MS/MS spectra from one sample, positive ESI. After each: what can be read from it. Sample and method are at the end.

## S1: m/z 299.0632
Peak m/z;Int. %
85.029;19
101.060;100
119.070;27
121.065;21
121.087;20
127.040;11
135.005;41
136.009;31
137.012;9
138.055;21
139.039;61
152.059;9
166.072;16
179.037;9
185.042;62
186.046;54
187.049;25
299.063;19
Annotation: Low-mass fragments fit 139.039 C7H7O3+, 119.070 C5H11O3+, 101.060 C5H9O2+. No confident formula. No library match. RT = 0.5 min

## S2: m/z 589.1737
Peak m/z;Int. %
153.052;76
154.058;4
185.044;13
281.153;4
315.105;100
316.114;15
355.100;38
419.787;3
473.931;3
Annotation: Formula candidates: C23H34NaO16+ (score 0.51, explains 86%). The first would be C23H34O16 as [M+Na]+. Assuming C23H34NaO16+: peaks explained: 355.100 C14H20NaO9+, 315.105 C12H20NaO8+, 185.044 C8H9O5+, 153.052 C6H10NaO3+. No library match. RT = 0.6 min

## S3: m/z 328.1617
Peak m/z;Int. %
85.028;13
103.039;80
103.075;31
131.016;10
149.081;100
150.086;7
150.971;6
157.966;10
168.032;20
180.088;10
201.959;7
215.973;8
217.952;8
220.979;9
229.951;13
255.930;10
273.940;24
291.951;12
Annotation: Low-mass fragments fit 103.075 C5H11O2+, 103.039 C4H7O3+, 85.028 C4H5O2+. No confident formula. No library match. RT = 0.6 min

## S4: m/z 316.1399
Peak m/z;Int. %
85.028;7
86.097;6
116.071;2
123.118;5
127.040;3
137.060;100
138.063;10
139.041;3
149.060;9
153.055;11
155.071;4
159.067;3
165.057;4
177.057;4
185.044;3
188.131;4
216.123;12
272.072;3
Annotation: Peaks explained: 216.123 C10H18NO4+, 137.060 C8H9O2+. Likely formula C14H21NO7 ([M+H]+, ion C14H22NO7+). (p = 0.90). RT = 1.5 min

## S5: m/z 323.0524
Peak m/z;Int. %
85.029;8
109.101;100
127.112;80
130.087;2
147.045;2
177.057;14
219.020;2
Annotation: Tentatively Benzoyl-beta-D-glucoside, O=C(OC1OC(CO)C(O)C(O)C1O)c1ccccc1 or a related isomer (C13H16O7, [M+K]+). This ion alone may not settle the call. (p = 0.64). RT = 1.8 min

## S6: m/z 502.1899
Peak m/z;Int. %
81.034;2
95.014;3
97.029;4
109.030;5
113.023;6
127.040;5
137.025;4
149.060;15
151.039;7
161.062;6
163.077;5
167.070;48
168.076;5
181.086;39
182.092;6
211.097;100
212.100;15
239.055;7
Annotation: Ion formula probably C20H33NNaO12+. This ion alone may not settle the call. (p = 0.55). RT = 2.1 min

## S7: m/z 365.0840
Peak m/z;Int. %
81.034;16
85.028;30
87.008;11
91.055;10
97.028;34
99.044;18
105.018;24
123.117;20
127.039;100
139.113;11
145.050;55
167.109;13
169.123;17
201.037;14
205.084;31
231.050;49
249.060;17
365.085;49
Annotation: Likely formula C15H18O9 ([M+Na]+, ion C15H18NaO9+). A better scan would help confirm this. (p = 0.71). RT = 2.3 min.
Structure candidates for C15H18O9 [M+Na]+, most likely first: O=C(O)CC(=O)OCC1OC(Oc2ccccc2)C(O)C(O)C1O 0.33 | something else 0.67

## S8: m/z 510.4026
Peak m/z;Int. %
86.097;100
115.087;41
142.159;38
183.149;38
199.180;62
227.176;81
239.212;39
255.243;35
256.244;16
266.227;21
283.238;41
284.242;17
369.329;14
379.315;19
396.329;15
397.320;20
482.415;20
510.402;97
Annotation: Low-mass fragments fit 142.159 C9H20N+, 115.087 C5H11N2O+, 86.097 C5H12N+. Possible markers: 86.097 (leucine or isoleucine immonium). No confident formula. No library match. RT = 4.3 min

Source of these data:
Organism: Zea mays with Bacillus subtilis
Mass spectrometer: Q-Exactive
Preparation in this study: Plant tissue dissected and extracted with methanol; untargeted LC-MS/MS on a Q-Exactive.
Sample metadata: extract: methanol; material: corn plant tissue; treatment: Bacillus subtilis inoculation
Study: Corn-Bacillus Interaction V
Keywords: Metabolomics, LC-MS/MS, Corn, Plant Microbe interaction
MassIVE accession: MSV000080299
